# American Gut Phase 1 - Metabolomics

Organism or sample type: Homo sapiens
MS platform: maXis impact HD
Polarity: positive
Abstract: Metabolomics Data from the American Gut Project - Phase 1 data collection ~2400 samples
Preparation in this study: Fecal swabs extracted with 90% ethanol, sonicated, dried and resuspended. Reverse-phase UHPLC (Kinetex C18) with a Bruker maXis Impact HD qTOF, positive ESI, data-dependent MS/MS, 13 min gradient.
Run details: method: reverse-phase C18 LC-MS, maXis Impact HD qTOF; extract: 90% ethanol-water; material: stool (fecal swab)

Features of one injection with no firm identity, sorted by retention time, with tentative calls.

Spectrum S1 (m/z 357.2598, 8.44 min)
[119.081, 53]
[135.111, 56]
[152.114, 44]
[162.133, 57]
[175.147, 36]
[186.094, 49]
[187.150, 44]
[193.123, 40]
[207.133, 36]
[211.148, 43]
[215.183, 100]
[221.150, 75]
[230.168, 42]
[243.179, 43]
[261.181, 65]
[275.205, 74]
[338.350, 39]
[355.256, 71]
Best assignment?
Fragments with one fitting formula: 119.081 C4H11N2O2+.

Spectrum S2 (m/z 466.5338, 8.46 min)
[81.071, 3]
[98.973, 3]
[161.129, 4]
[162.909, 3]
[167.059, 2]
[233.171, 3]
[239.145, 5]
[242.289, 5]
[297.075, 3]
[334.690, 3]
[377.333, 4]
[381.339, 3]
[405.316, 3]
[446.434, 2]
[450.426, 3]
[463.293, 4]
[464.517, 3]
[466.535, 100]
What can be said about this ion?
Ion formula probably C32H68N+.

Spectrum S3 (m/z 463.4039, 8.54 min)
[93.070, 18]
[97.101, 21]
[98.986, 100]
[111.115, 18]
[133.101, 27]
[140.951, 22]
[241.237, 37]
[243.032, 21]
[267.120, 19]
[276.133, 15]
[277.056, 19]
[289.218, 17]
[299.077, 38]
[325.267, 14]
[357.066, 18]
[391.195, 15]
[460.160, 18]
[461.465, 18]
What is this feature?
Fragments with one fitting formula: 133.101 C10H13+, 97.101 C7H13+, 93.070 C7H9+.

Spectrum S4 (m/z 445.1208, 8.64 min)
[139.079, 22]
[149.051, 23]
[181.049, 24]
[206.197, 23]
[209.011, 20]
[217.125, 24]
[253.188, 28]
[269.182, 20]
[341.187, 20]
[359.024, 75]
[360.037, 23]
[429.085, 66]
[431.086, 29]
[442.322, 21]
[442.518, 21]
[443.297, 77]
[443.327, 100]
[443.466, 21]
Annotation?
Ion formula probably C20H26KN2O5S+. A better scan would help confirm this.

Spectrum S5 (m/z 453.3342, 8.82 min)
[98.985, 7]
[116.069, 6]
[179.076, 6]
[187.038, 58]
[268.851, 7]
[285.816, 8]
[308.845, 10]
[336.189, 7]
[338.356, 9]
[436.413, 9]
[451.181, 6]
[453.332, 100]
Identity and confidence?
Ion formula probably C28H46NaO3+. This ion alone may not settle the call. Estimated probability 0.83.
Annotated peaks: 453.332 C28H46NaO3+ (precursor); 187.038 C9H8NaO3+

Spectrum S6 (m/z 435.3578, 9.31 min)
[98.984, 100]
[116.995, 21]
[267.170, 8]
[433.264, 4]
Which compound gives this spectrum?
[M+H]+ of C24H51O4P; best candidate, uncertain: Tris(2-ethylhexyl)phosphate, CCCCC(CC)COP(=O)(OCC(CC)CCCC)OCC(CC)CCCC. A better scan would help confirm this. Estimated probability 0.58.
Ranked candidates for C24H51O4P [M+H]+: Tris(2-ethylhexyl)phosphate, CCCCC(CC)COP(=O)(OCC(CC)CCCC)OCC(CC)CCCC 58%; dodecyl dihexyl phosphate, CCCCCCCCCCCCOP(=O)(OCCCCCC)OCCCCCC 4%; none of these 38%
Annotated peaks: 98.984 H4O4P+

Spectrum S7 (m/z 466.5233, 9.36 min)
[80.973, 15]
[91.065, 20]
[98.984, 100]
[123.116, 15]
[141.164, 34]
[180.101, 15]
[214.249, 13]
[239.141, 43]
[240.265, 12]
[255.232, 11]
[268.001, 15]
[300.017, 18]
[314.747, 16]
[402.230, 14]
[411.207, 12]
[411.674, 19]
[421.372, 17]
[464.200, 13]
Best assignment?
Fragments with one fitting formula: 141.164 C10H21+, 123.116 C9H15+.

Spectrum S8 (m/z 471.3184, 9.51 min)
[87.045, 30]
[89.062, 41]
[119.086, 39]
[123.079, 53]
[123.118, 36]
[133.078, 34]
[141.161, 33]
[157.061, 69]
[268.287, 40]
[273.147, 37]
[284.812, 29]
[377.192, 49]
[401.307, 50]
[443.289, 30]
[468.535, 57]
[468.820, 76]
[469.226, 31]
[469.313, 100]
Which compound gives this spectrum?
Precursor loses C2H4 to 443.289. Fragments with one fitting formula: 157.061 C6H9N2O3+, 119.086 C9H11+, 87.045 C4H7O2+.

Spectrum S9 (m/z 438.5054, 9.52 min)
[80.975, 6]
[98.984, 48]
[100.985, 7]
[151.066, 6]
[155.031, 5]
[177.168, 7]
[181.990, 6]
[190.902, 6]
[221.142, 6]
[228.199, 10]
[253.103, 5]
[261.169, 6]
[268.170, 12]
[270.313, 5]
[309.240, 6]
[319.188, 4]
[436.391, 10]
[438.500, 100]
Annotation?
Reads as inorganic or metal-containing ion. A better scan would help confirm this. Estimated probability 0.71.

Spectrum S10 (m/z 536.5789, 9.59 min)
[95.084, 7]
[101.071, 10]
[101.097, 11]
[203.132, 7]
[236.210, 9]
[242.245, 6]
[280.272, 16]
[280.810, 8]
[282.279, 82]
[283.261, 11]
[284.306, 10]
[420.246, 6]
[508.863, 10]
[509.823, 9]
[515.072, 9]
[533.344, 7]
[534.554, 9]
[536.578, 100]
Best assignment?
Ion formula probably C36H74NO+. A better scan would help confirm this. Estimated probability 0.80.
Ranked candidates for C36H73NO [M+H]+: N-octadecyloctadecan-1-imine oxide, CCCCCCCCCCCCCCCCCC=[N+]([O-])CCCCCCCCCCCCCCCCCC 10%; N-octadecyloctadecanamide, CCCCCCCCCCCCCCCCCCNC(=O)CCCCCCCCCCCCCCCCC 8%; 16-methyl-N-(16-methylheptadecyl)heptadecanamide, CC(C)CCCCCCCCCCCCCCCNC(=O)CCCCCCCCCCCCCCC(C)C 3%; none of these 79%
Annotated peaks: 536.578 C36H74NO+ (precursor); 282.279 C18H36NO+; 101.097 C6H13O+

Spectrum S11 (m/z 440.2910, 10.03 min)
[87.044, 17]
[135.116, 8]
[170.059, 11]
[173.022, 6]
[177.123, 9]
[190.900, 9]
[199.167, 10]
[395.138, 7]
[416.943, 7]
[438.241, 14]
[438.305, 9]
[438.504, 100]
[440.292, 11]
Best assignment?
Fragments with one fitting formula: 135.116 C10H15+, 87.044 C4H7O2+.
